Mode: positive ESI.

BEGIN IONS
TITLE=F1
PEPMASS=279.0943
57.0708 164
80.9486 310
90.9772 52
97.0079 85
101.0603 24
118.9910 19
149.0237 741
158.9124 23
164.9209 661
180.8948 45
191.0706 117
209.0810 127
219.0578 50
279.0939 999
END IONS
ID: Ion formula probably C18H16OP+. Some main peaks are unassigned, so the spectrum may be mixed. The spectrum may be mixed. RT = 33.4 min CE 27.5.

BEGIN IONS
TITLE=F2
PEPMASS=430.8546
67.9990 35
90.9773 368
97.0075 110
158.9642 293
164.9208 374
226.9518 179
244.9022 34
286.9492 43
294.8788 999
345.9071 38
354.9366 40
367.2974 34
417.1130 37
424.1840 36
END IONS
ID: Likely inorganic or metal-containing ion. Confidence 0.80. RT = 33.5 min CE 27.5.

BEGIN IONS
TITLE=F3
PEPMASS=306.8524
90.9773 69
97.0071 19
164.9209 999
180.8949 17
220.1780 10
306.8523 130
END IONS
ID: Likely inorganic or metal-containing ion. Confidence 0.80. RT = 33.5 min CE 27.5.

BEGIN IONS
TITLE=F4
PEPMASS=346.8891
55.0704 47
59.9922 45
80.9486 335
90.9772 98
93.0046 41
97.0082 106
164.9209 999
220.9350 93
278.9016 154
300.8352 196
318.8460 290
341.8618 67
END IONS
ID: Likely inorganic or metal-containing ion. Confidence 0.80. The spectrum may be mixed. RT = 33.5 min CE 27.5.

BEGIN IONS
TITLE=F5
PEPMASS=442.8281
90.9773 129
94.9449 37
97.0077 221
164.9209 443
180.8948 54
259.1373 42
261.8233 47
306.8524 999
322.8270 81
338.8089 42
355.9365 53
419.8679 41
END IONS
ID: Likely inorganic or metal-containing ion. Confidence 0.80. RT = 33.5 min CE 27.5.

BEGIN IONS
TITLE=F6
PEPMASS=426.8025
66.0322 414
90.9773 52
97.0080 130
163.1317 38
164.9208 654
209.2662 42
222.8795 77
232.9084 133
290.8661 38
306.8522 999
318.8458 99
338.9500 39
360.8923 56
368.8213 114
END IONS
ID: Likely inorganic or metal-containing ion. Confidence 0.80. RT = 33.5 min CE 27.5.

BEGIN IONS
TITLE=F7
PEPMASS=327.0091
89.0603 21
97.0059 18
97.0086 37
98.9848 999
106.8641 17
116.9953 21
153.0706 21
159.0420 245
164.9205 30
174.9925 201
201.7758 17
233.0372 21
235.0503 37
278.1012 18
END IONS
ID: Ion formula probably C9H19Cl3O4P+. RT = 33.4 min CE 27.5.

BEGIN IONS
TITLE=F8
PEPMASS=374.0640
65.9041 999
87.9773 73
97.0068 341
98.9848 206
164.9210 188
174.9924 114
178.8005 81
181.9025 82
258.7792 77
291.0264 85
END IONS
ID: Likely inorganic or metal-containing ion. Confidence 0.65. RT = 33.5 min CE 27.5.

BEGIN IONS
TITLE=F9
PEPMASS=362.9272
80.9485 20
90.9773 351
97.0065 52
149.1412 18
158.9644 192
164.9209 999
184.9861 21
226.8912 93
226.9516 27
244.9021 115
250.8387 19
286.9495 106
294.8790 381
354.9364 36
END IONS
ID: Likely inorganic or metal-containing ion. Confidence 0.80. The spectrum may be mixed. RT = 33.5 min CE 27.5.

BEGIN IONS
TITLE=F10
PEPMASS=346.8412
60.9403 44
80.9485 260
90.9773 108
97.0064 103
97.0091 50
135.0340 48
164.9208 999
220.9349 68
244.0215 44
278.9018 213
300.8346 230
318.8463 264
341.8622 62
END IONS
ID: Likely inorganic or metal-containing ion. Confidence 0.80. RT = 33.5 min CE 27.5.

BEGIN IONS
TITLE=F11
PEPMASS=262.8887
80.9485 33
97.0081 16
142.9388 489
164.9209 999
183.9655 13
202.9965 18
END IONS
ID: Likely inorganic or metal-containing ion. Confidence 0.80. RT = 33.5 min CE 27.5.

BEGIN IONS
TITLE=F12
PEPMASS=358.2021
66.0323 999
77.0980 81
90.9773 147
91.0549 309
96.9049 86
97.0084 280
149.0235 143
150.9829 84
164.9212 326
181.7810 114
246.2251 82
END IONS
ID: Ion formula probably C21H28NO4+. This scan alone may not settle the call. RT = 33.4 min CE 27.5.

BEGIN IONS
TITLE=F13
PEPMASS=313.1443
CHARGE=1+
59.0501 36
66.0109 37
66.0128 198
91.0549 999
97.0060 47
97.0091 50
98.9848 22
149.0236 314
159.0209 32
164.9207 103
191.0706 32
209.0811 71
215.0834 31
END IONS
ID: [M+H]+ of C19H20O4; probably Benzyl butyl phthalate, CCCCOC(=O)c1ccccc1C(=O)OCc1ccccc1 or a near isomer. Class: Benzene and substituted derivatives. Confidence 0.89. RT = 33.5 min CE 27.5.
Structure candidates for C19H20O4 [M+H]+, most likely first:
- Benzyl butyl phthalate, CCCCOC(=O)c1ccccc1C(=O)OCc1ccccc1 0.89
- something else 0.11
Peaks:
- m/z 91.0549 C7H7+
- m/z 149.0236 C8H5O3+ (loss of C11H16O)
- m/z 209.0811 C11H13O4+ (loss of C8H8)

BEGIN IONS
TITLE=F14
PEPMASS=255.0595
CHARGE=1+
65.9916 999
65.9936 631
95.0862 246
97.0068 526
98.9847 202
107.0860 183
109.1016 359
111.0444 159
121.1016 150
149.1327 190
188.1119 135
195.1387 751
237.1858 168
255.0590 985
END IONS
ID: No formula scored well. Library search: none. RT = 33.5 min CE 27.5.

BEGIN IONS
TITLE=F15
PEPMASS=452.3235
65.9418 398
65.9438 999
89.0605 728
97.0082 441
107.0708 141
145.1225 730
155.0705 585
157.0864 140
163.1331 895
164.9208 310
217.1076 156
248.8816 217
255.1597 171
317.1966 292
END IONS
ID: Ion formula probably C22H46NO8+. Some main peaks are unassigned, so the spectrum may be mixed. RT = 33.4 min CE 27.5.

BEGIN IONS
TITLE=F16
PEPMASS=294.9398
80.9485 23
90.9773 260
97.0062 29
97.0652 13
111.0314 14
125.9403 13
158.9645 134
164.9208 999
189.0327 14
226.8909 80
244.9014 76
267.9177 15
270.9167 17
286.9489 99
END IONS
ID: Likely inorganic or metal-containing ion. This scan alone may not settle the call. Confidence 0.78. The spectrum may be mixed. RT = 33.4 min CE 27.5.

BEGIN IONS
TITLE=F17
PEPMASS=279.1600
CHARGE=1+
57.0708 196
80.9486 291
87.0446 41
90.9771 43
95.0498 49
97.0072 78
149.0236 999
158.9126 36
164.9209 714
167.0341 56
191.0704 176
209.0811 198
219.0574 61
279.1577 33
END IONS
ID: Ion formula probably C16H23O4+. Class: Benzene and substituted derivatives. This scan alone may not settle the call. Confidence 0.86. The spectrum may be mixed. RT = 33.4 min CE 27.5.
Peaks:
- m/z 57.0708 C4H9+
- m/z 87.0446 C4H7O2+ (loss of C12H16O2)
- m/z 95.0498 C6H7O+ (loss of C10H16O3)
- m/z 149.0236 C8H5O3+ (loss of C8H18O)
- m/z 167.0341 C8H7O4+ (loss of C8H16)
- m/z 191.0704 C11H11O3+ (loss of C5H12O)
- m/z 209.0811 C11H13O4+ (loss of C5H10)
- m/z 279.1577 C16H23O4+ precursor

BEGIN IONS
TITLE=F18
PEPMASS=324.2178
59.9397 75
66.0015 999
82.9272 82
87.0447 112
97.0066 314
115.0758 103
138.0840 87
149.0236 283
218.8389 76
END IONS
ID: Composition C18H30NO4+; not identified further. This scan alone may not settle the call. Some main peaks are unassigned, so the spectrum may be mixed. RT = 33.5 min CE 27.5.

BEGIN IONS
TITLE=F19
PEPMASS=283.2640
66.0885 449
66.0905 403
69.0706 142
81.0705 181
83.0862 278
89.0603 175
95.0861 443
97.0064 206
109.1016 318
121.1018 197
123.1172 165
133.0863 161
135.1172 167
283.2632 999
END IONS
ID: C18H35O2+; most likely C18H34O2 as [M+H]+. No structure assigned. Confidence 0.70. RT = 33.5 min CE 27.5.
Peaks:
- m/z 69.0706 C5H9+
- m/z 81.0705 C6H9+
- m/z 83.0862 C6H11+
- m/z 95.0861 C7H11+ (loss of C11H24O2)
- m/z 109.1016 C8H13+ (loss of C10H22O2)
- m/z 121.1018 C9H13+ (loss of C9H22O2)
- m/z 123.1172 C9H15+ (loss of C9H20O2)
- m/z 135.1172 C10H15+ (loss of C8H20O2)
- m/z 283.2632 C18H35O2+ precursor

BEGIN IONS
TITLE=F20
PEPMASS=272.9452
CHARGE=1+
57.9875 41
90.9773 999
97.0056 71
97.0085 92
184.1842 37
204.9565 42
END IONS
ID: Likely inorganic or metal-containing ion. This scan alone may not settle the call. Confidence 0.78. The spectrum may be mixed. RT = 33.4 min CE 27.5.

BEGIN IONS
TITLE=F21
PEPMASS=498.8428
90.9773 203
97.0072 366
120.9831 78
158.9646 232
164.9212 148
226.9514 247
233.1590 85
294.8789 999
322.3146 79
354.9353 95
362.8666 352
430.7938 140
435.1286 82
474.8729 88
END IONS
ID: Likely inorganic or metal-containing ion. Confidence 0.80. RT = 33.5 min CE 27.5.

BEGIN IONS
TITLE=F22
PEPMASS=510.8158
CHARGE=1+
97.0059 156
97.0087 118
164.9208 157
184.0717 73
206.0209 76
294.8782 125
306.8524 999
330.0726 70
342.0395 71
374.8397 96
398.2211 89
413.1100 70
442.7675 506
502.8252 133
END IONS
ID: Likely inorganic or metal-containing ion. Confidence 0.80. The spectrum may be mixed. RT = 33.4 min CE 27.5.

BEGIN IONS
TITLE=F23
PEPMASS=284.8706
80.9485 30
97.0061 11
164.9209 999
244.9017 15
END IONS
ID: Likely inorganic or metal-containing ion. Confidence 0.80. RT = 33.5 min CE 27.5.

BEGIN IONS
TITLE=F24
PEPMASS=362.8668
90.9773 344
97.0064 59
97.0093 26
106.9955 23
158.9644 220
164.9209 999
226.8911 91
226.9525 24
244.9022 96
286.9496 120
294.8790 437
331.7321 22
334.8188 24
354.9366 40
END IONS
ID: Likely inorganic or metal-containing ion. Confidence 0.80. RT = 33.4 min CE 27.5.

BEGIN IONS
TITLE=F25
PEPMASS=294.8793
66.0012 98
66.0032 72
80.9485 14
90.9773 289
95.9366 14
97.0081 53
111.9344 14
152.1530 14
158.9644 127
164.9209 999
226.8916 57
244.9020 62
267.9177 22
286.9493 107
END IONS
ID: Likely inorganic or metal-containing ion. Confidence 0.80. RT = 33.5 min CE 27.5.

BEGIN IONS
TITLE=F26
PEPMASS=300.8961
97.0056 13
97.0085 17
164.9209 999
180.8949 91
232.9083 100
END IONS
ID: Likely inorganic or metal-containing ion. Confidence 0.80. RT = 33.4 min CE 27.5.

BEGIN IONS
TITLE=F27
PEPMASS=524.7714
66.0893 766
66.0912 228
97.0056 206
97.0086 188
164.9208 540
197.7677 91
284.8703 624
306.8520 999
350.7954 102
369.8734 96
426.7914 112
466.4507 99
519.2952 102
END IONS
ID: Likely inorganic or metal-containing ion. Confidence 0.80. RT = 33.5 min CE 27.5.

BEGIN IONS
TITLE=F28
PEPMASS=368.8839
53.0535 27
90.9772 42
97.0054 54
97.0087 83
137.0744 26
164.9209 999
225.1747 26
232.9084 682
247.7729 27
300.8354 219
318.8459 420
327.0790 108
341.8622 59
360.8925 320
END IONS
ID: Likely inorganic or metal-containing ion. Confidence 0.80. The spectrum may be mixed. RT = 33.4 min CE 27.5.

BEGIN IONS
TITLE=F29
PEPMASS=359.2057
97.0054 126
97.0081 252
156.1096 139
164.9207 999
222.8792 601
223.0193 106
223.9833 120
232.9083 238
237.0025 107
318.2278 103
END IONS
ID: Ion formula probably C21H28NO4+. The selected precursor is its M+1 isotope peak. The spectrum may be mixed. RT = 33.5 min CE 27.5.

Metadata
Organism: Homo sapiens
Instrument: Thermo Q Exactive Orbitrap
Time: day 6
Material: Adipocyte spheroids
Extract: hexane phase
Method: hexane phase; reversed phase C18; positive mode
Strain: TERT-hWA
Treatment: adipogenic differentiation cocktail
Project: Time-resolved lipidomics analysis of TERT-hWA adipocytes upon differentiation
